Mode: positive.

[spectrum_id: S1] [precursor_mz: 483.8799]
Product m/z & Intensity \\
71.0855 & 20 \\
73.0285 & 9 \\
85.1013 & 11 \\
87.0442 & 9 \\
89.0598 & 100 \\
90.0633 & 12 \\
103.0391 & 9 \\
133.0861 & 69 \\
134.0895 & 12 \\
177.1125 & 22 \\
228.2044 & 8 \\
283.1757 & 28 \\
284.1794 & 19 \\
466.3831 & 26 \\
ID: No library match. Formula: undetermined. By mass alone: 103.0391 C4H7O3+, 89.0598 C4H9O2+, 87.0442 C4H7O2+, 85.1013 C6H13+, 73.0285 C3H5O2+, 71.0855 C5H11+. The spectrum may be mixed. It comes off at 454 s. Collision energy 35.

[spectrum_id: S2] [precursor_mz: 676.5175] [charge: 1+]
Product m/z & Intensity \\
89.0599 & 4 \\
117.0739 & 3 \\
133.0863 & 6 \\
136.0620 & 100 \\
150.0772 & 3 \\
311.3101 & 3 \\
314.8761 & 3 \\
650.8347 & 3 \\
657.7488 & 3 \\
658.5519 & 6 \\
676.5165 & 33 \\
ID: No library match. Formula: undetermined. By mass alone: 136.0620 C5H6N5+. It comes off at 455 s. Collision energy 35.

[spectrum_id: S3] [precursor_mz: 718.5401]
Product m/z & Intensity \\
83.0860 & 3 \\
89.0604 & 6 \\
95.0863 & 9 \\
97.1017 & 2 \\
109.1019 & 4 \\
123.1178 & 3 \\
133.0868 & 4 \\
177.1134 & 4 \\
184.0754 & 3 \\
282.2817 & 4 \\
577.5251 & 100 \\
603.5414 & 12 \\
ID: The ion is C39H77NO8P+. This scan alone may not settle the call. It comes off at 455 s. Collision energy 35.

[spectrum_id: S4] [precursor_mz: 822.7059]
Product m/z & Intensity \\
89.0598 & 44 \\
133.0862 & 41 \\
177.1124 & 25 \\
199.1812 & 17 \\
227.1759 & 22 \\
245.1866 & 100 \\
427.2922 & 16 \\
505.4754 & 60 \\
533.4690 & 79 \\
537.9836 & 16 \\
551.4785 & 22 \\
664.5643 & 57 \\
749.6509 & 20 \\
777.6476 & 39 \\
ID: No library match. Formula: undetermined. Neutral losses: C2H7N to 777.6476. By mass alone: 89.0598 C4H9O2+. The spectrum may be mixed. It comes off at 455 s. Collision energy 35.

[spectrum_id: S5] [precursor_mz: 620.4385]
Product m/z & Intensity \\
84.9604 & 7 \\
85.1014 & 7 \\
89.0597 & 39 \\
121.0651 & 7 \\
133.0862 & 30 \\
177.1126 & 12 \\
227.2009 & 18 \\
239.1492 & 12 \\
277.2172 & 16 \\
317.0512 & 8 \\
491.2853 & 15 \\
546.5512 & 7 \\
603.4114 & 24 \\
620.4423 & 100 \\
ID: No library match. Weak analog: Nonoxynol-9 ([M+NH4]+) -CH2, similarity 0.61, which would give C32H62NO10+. Formula: undetermined. Neutral losses: NH3 to 603.4114. By mass alone: 121.0651 C8H9O+, 89.0597 C4H9O2+, 85.1014 C6H13+. It comes off at 455 s. Collision energy 35.

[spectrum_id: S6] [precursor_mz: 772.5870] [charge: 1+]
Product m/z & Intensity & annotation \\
89.0596 & 21 &  \\
95.0855 & 9 & C7H11+ \\
97.1012 & 6 & C7H13+ \\
133.0859 & 20 &  \\
165.0912 & 11 & C10H13O2+ \\
170.0578 & 16 & C4H13NO4P+ \\
177.1125 & 6 &  \\
184.0736 & 5 & C5H15NO4P+ \\
306.2798 & 35 & C20H36NO+ \\
429.3753 & 6 &  \\
603.5364 & 100 & C39H71O4+ \\
709.6115 & 8 &  \\
727.6240 & 7 &  \\
755.5896 & 13 &  \\
ID: Tentatively PE-NMe2(20:1(11Z)/16:1(9Z)), CCCCCCC=CCCCCCCCC(=O)OC(COC(=O)CCCCCCCCCC=CCCCCCCCC)COP(=O)(O)OCCN(C)C or a related isomer (C43H82NO8P, [M+H]+). Class: Glycerophospholipids. The spectrum may be mixed. It comes off at 456 s. Collision energy 35.

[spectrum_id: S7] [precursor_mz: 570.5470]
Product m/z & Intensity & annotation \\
85.1011 & 17 & C6H13+ \\
87.0440 & 7 & C4H7O2+ \\
89.0596 & 100 &  \\
133.0859 & 78 &  \\
177.1122 & 31 &  \\
221.1386 & 7 &  \\
227.2007 & 18 & C14H27O2+ \\
283.1754 & 9 &  \\
284.2952 & 6 & C18H38NO+ \\
315.2900 & 6 & C19H39O3+ \\
371.2289 & 63 &  \\
385.2083 & 6 &  \\
552.5363 & 21 & C35H70NO3+ (H2O lost) \\
553.4322 & 46 &  \\
ID: Tentatively the lipid Cer 35:0;O3 (C35H71NO4, [M+H]+). The spectrum may be mixed. It comes off at 456 s. Collision energy 35.

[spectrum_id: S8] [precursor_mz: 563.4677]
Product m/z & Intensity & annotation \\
73.0284 & 23 & C3H5O2+ \\
85.1014 & 14 & C6H13+ \\
87.0441 & 22 & C4H7O2+ \\
89.0598 & 94 &  \\
102.0676 & 14 &  \\
117.0909 & 13 & C6H13O2+ \\
133.0860 & 57 &  \\
177.1124 & 30 &  \\
191.1070 & 9 & C12H15O2+ \\
209.1176 & 100 & C12H17O3+ \\
221.1388 & 24 &  \\
237.1126 & 92 & C13H17O4+ \\
293.1747 & 14 & C17H25O4+ \\
473.4922 & 9 &  \\
ID: Ion C35H63O5+, likely [M+H]+ of C35H62O5; structure open. This scan alone may not settle the call. The spectrum may be mixed. It comes off at 457 s. Collision energy 35.

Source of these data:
Source: Homo sapiens
Mass spectrometer: Obitrap ID-X Tribrid
Time: 219 days post-mortem
Material: tibial bone
Clinical group: deceased body donor
Method: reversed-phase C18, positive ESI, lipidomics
Decomposition stage: Skeletonised
Study: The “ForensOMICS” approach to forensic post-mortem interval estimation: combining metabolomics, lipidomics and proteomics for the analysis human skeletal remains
